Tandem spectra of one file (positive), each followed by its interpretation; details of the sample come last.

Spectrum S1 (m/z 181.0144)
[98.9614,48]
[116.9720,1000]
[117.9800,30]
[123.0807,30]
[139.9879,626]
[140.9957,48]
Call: Reads as inorganic or metal-containing ion. Retention 4.6 min.

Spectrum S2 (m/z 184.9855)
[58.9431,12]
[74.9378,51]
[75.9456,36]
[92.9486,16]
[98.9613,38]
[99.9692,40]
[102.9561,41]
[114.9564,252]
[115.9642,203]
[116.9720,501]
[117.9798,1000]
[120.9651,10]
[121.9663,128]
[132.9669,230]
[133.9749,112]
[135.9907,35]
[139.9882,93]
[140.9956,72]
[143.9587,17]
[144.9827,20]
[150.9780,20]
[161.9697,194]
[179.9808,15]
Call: Reads as inorganic or metal-containing ion. Retention 4.6 min.

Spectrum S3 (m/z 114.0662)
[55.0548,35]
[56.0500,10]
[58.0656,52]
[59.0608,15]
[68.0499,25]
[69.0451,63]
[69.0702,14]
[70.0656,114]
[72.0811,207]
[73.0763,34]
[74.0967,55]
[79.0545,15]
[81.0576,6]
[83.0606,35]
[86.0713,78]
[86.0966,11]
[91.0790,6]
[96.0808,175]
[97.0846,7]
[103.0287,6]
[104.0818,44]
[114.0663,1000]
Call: Likely formula C4H7N3O ([M+H]+, ion C4H8N3O+). Retention 4.8 min.

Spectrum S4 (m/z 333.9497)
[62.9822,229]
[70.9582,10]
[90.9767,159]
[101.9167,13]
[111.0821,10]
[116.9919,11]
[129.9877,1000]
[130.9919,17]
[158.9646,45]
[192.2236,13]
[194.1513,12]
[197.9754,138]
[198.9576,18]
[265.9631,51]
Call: Reads as inorganic or metal-containing ion. Retention 5.1 min.

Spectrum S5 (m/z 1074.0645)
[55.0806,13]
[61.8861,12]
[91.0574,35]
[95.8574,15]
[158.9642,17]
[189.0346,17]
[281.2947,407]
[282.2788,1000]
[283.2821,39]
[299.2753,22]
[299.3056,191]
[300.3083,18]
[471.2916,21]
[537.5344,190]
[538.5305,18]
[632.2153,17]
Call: Best ion formula, uncertain: C68H137N4O4+. Retention 5.2 min.
Peak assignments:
m/z 281.2947 C18H37N2+
m/z 282.2788 C18H36NO+
m/z 299.3056 C18H39N2O+
Ranked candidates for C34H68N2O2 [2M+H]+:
N-[2-(hexadecanoylamino)ethyl]hexadecanamide, CCCCCCCCCCCCCCCC(=O)NCCNC(=O)CCCCCCCCCCCCCCC: 0.30
2-pentyl-N-[2-(2-pentylundecanoylamino)ethyl]undecanamide, CCCCCCCCCC(CCCCC)C(=O)NCCNC(=O)C(CCCCC)CCCCCCCCC: 0.03
CCCCCCCCCCCCCCCC(=O)NCC(C)CNC(=O)CCCCCCCCCCCCC (in silico): 0.03
something else: 0.64

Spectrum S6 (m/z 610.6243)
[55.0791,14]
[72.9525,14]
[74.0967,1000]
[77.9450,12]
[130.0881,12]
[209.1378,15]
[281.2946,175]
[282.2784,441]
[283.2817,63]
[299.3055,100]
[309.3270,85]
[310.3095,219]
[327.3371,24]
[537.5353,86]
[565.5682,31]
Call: Best ion formula, uncertain: C38H80N3O2+. This ion alone may not settle the call. Retention 5.2 min.
Peak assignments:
m/z 74.0967 C4H12N+
m/z 281.2946 C18H37N2+
m/z 282.2784 C18H36NO+
m/z 299.3055 C18H39N2O+
m/z 309.3270 C20H41N2+
m/z 310.3095 C20H40NO+
m/z 537.5353 C34H69N2O2+

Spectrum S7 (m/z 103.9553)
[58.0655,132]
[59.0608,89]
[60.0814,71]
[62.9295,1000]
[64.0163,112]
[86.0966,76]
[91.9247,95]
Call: Unknown. Retention 5.3 min.

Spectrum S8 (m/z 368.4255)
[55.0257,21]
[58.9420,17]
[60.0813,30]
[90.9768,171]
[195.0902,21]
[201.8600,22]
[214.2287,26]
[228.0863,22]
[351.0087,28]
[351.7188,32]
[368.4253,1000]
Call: Best ion formula, uncertain: C25H54N+. A better scan would help confirm this. Retention 5.4 min.

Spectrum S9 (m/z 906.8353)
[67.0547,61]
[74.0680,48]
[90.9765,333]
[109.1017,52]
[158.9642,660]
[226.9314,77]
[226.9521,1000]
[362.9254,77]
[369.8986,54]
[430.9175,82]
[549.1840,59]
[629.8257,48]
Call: No confident match or formula. Retention 5.6 min.

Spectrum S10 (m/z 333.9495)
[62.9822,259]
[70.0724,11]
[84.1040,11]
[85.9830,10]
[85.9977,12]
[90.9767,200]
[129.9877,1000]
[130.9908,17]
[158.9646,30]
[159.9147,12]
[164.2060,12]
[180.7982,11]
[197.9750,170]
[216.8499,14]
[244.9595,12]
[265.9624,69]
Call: Reads as inorganic or metal-containing ion. Retention 5.6 min.

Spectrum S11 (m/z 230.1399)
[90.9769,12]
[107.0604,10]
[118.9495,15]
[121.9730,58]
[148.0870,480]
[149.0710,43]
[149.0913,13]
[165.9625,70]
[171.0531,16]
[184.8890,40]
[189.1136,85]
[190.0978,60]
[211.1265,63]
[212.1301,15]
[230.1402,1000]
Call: Likely formula C12H15N5 ([M+H]+, ion C12H16N5+). Class: Diazines. A better scan would help confirm this. Retention 5.8 min.
Peak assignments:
m/z 148.0870 C8H10N3+
m/z 189.1136 C10H13N4+
m/z 230.1402 precursor
Ranked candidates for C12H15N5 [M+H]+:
Cc1cc(Nc2cc(C)nc(C)n2)nc(C)n1: 0.17
Cc1cc(Nc2nc(C)cc(C)n2)nc(C)n1 (in silico): 0.05
Cc1cc(C)nc(Nc2nc(C)cc(C)n2)n1: 0.04
Cc1cc(C)nc(Cc2nc(C)nc(C)n2)n1: 0.03
something else: 0.71

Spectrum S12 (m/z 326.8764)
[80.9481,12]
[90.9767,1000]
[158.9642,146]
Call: Reads as salt cluster ion (C2H4O4Cl2F3Na3K+). A better scan would help confirm this. Retention 5.8 min.

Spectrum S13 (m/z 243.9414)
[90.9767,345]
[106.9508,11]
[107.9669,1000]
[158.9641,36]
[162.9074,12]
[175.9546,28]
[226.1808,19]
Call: Reads as inorganic or metal-containing ion. Retention 5.8 min.

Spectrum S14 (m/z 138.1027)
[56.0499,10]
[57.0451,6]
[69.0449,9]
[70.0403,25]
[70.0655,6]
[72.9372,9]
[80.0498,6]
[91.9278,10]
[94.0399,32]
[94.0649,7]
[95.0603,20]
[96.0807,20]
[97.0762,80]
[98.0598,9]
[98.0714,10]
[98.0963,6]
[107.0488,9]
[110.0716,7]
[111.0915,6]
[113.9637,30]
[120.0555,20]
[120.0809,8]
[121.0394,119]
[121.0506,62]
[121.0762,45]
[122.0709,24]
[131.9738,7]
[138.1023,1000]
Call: The ion is C7H12N3+. Class: Diazines. Retention 5.8 min.
Peak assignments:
m/z 56.0499 C3H6N+
m/z 57.0451 C2H5N2+
m/z 69.0449 C3H5N2+
m/z 70.0655 C4H8N+
m/z 80.0498 C5H6N+
m/z 94.0399 C4H4N3+
m/z 94.0649 C6H8N+
m/z 95.0603 C5H7N2+
m/z 96.0807 C6H10N+
m/z 97.0762 C5H9N2+
m/z 98.0714 C4H8N3+
m/z 98.0963 C6H12N+
m/z 110.0716 C5H8N3+
m/z 111.0915 C6H11N2+
m/z 121.0762 C7H9N2+
m/z 122.0709 C6H8N3+
m/z 138.1023 precursor

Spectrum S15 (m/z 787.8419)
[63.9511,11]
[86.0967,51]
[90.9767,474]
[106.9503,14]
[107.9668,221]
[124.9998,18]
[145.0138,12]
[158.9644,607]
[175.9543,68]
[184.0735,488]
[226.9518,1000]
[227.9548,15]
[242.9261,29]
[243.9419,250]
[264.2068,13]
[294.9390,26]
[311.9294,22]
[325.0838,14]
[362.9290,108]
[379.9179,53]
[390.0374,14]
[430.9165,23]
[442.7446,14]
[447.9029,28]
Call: Reads as salt cluster ion (C10H10NO23Na12+). Retention 5.8 min.

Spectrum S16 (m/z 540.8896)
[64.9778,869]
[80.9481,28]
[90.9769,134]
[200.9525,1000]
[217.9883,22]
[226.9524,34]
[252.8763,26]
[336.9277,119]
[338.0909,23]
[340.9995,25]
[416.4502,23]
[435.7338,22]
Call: Reads as inorganic or metal-containing ion. Retention 5.9 min.

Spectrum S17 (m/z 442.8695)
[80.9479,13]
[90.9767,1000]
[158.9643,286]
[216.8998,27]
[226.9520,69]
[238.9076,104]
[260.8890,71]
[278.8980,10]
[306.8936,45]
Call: Reads as inorganic or metal-containing ion. Retention 5.9 min.

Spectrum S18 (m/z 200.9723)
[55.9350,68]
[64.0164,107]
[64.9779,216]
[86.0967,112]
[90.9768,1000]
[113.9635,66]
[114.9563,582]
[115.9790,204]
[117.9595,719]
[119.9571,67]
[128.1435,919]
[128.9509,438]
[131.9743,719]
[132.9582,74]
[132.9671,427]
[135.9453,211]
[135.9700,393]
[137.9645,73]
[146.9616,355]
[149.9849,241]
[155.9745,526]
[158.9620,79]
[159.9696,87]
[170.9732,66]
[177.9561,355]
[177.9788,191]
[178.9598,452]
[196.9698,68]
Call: Reads as inorganic or metal-containing ion. Retention 5.9 min.

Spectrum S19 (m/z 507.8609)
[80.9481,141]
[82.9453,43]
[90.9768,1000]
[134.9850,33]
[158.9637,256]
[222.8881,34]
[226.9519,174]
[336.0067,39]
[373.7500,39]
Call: Reads as inorganic or metal-containing ion. Retention 5.9 min.
